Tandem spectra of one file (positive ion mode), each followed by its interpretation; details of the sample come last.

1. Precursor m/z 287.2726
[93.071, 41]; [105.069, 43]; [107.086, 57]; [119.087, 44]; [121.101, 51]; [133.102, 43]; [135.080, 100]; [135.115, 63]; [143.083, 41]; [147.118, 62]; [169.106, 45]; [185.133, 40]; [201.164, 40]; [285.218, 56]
Low-mass fragments fit 147.118 C11H15+, 133.102 C10H13+, 121.101 C9H13+, 119.087 C9H11+, 107.086 C8H11+. No formula scored well. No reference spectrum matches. tR 706 s.

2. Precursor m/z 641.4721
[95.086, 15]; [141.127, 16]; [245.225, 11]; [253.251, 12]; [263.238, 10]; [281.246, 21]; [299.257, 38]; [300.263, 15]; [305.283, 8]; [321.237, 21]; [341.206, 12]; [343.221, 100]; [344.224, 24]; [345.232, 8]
Low-mass fragments fit 95.086 C7H11+. No formula scored well. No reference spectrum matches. tR 648 s.

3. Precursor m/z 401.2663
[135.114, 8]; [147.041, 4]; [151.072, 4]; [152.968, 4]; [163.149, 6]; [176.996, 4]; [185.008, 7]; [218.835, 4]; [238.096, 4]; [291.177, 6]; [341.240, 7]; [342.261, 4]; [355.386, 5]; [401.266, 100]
Ion formula probably C23H38NaO4+. tR 688 s.

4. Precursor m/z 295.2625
[95.051, 39]; [107.085, 27] "C8H11+"; [109.098, 15]; [113.060, 100] "C6H9O2+"; [114.064, 12]; [127.073, 10]; [129.069, 9]; [135.117, 12] "C10H15+"; [147.121, 15]; [149.130, 9]; [157.124, 9]; [159.116, 8] "C12H15+"; [277.214, 9]; [295.259, 21]
Ion formula probably C19H35O2+. tR 656 s.

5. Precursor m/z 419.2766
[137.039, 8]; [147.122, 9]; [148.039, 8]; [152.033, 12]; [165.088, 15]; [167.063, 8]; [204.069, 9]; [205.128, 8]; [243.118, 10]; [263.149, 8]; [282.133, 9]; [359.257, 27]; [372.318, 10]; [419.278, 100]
Neutral losses: C2H4O2 to 359.257. No formula scored well. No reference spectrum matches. tR 713 s.

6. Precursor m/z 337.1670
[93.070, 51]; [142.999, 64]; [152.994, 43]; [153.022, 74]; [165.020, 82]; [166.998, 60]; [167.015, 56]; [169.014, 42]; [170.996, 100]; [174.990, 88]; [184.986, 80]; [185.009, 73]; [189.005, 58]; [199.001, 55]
Likely metal adduct ion. tR 714 s.

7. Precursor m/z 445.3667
[148.120, 8]; [157.109, 8]; [159.084, 13]; [160.957, 7]; [165.055, 8] "C9H9O3+"; [165.091, 100] "C10H13O2+"; [166.096, 12]; [177.088, 9]; [182.083, 11]; [187.114, 9]; [189.017, 7]; [191.111, 7]; [205.119, 12]; [443.322, 12]
Ion formula probably C29H49O3+. tR 688 s.

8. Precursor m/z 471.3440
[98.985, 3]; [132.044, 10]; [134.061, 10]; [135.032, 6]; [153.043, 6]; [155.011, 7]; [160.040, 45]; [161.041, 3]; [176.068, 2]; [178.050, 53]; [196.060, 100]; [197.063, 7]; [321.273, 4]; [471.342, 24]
Ion formula probably C30H47O4+. A better scan would help confirm this. Some main peaks are unassigned, so the spectrum may be mixed. tR 655 s.

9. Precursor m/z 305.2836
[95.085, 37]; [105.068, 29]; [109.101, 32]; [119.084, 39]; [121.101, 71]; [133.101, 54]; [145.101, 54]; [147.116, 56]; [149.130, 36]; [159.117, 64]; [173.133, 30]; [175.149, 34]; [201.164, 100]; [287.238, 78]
Ion formula probably C21H37O+. This ion alone may not settle the call. tR 635 s.

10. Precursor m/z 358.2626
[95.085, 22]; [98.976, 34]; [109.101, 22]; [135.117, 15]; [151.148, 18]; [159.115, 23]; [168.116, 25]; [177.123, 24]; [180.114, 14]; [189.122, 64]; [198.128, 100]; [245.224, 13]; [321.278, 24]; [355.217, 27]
Low-mass fragments fit 135.117 C10H15+, 109.101 C8H13+, 95.085 C7H11+. No formula scored well. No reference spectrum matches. tR 654 s.

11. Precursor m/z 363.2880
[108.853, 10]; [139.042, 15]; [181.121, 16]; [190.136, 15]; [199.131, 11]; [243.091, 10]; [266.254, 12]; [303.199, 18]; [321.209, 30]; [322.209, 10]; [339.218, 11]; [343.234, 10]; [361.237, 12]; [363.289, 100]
Ion formula probably C21H40NaO3+. This ion alone may not settle the call. tR 634 s.

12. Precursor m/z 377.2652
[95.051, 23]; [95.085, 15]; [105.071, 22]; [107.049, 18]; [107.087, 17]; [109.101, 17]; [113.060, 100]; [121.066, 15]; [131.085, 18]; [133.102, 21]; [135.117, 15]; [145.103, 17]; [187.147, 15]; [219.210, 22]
Low-mass fragments fit 135.117 C10H15+, 133.102 C10H13+, 131.085 C10H11+, 121.066 C8H9O+, 113.060 C6H9O2+, 109.101 C8H13+, 107.087 C8H11+, 105.071 C8H9+, 95.085 C7H11+. Tentative formulas, best first: C18H37N2O6+, score 0.11. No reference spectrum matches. tR 701 s.

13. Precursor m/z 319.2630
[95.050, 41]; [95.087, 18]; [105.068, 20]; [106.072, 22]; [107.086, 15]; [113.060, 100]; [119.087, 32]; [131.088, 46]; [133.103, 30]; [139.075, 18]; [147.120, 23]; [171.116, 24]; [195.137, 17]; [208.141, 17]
Composition C21H35O2+; not identified further. tR 697 s.

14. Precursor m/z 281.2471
[95.086, 62] "C7H11+"; [105.072, 58]; [107.086, 60] "C8H11+"; [109.102, 77] "C8H13+"; [119.086, 74] "C9H11+"; [121.102, 44] "C9H13+"; [133.102, 83] "C10H13+"; [135.117, 76] "C10H15+"; [147.118, 69]; [149.024, 36]; [149.131, 36]; [161.133, 100]; [163.147, 43] "C12H19+"; [175.147, 52]
Composition C18H33O2+; not identified further. tR 713 s.

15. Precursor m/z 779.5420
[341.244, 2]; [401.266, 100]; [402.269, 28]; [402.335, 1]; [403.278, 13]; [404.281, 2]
Ion formula probably C46H76NaO8+. This ion alone may not settle the call. tR 689 s.

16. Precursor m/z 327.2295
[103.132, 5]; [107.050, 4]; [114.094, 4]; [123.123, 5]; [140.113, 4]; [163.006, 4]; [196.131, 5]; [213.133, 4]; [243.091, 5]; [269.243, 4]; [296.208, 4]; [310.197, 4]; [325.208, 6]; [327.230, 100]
Composition C20H32NaO2+; not identified further. This ion alone may not settle the call. tR 644 s.

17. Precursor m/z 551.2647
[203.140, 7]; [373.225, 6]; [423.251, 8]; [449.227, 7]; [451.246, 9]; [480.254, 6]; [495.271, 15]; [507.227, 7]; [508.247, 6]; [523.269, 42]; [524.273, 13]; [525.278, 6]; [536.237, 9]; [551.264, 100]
Neutral losses: CO to 523.269. No formula scored well. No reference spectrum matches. tR 657 s.

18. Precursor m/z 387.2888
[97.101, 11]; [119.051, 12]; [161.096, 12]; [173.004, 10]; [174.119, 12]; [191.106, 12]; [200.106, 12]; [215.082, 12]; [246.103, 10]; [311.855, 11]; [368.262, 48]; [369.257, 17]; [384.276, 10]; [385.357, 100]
Ion formula probably C25H39O3+. Some main peaks are unassigned, so the spectrum may be mixed. tR 667 s.

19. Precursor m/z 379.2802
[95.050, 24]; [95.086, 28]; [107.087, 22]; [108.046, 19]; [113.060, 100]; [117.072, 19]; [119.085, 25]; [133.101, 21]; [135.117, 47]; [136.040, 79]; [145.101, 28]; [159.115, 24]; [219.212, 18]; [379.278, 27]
Low-mass fragments fit 145.101 C11H13+, 135.117 C10H15+, 133.101 C10H13+, 95.086 C7H11+, 95.050 C6H7O+. No formula scored well. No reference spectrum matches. tR 705 s.

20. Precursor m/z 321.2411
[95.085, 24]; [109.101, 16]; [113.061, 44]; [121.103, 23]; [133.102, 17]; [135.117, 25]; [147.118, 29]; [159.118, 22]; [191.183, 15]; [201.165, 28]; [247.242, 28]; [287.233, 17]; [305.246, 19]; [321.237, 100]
Neutral losses: C2H2O3 to 247.242. Low-mass fragments fit 159.118 C12H15+, 135.117 C10H15+, 133.102 C10H13+, 113.061 C6H9O2+, 109.101 C8H13+, 95.085 C7H11+. No formula scored well. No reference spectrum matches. tR 639 s.

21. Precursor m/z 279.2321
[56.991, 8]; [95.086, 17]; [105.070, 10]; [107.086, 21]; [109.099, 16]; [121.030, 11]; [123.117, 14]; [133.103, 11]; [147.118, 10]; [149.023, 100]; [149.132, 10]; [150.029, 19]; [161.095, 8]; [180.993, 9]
Ion formula probably C18H31O2+. Some main peaks are unassigned, so the spectrum may be mixed. tR 673 s.

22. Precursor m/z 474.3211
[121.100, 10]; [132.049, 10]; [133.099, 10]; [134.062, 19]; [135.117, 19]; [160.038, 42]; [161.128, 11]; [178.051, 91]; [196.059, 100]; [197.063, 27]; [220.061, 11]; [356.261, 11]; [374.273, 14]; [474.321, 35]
Low-mass fragments fit 135.117 C10H15+. No formula scored well. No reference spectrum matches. tR 678 s.

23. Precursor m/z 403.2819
[113.001, 6]; [150.071, 5]; [151.076, 100] "C9H11O2+"; [152.079, 10]; [160.121, 5]; [178.095, 6]; [191.104, 10]; [205.120, 6]; [303.182, 5]; [318.160, 5]; [385.282, 5]; [401.260, 6]; [401.319, 5]; [403.279, 41]
Ion formula probably C25H39O4+. A better scan would help confirm this. tR 675 s.

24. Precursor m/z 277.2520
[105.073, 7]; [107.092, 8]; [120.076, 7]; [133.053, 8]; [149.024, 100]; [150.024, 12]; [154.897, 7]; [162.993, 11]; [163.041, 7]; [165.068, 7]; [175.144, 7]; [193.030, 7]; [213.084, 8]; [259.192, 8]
Ion formula probably C19H33O+. Some main peaks are unassigned, so the spectrum may be mixed. tR 660 s.

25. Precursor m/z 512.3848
[111.117, 7] "C8H15+"; [133.103, 8]; [135.117, 7] "C10H15+"; [142.028, 100]; [147.115, 8]; [149.134, 15]; [150.064, 7]; [151.146, 7]; [155.010, 12]; [160.038, 9]; [161.135, 7]; [341.308, 13]; [369.350, 19] "C27H45+"; [370.351, 8]
Ion formula probably C29H55NO4P+. tR 677 s.

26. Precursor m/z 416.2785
[108.046, 15]; [133.100, 17]; [134.025, 20]; [136.039, 100] "C7H6NO2+"; [152.034, 47] "C7H6NO3+"; [154.049, 45] "C7H8NO3+"; [165.090, 61] "C10H13O2+"; [180.029, 19] "C8H6NO4+"; [204.067, 15] "C11H10NO3+"; [232.095, 17] "C13H14NO3+"; [236.090, 15] "C12H14NO4+"; [250.108, 20] "C13H16NO4+"; [278.141, 21]; [288.158, 13] "C17H22NO3+"
C25H38NO4+; most likely C25H37NO4 as [M+H]+. No structure assigned. tR 707 s.

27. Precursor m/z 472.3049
[95.085, 30] "C7H11+"; [105.069, 17] "C8H9+"; [107.087, 21]; [119.086, 17] "C9H11+"; [133.101, 19] "C10H13+"; [135.118, 18]; [147.116, 21] "C11H15+"; [159.117, 18] "C12H15+"; [160.039, 34] "C9H6NO2+"; [171.117, 17] "C13H15+"; [178.050, 26] "C9H8NO3+"; [196.059, 100] "C9H10NO4+"; [283.242, 20] "C21H31+"; [319.262, 26] "C21H35O2+"
Ion formula probably C28H42NO5+. tR 681 s.

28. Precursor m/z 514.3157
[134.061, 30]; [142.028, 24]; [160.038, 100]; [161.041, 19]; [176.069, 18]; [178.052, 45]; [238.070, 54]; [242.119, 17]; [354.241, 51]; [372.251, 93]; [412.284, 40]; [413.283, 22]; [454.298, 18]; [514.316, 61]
Neutral losses: C2H4O2 to 454.298. No formula scored well. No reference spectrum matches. tR 692 s.

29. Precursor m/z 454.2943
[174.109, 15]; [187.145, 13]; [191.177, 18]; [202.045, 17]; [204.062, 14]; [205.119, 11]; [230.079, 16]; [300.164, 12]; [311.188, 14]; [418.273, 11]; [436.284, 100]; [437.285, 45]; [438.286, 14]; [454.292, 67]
Neutral losses: H2O to 436.284, 2 H2O to 418.273. No formula scored well. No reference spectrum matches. tR 681 s.

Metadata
Sample origin: Homo sapiens
MS platform: maXis
Study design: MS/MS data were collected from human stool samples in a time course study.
Material: stool
Method: maXis instrument, MS/MS
Data set: Human Stool Study from Human Stool
Tags: Human, Time Course, Stool
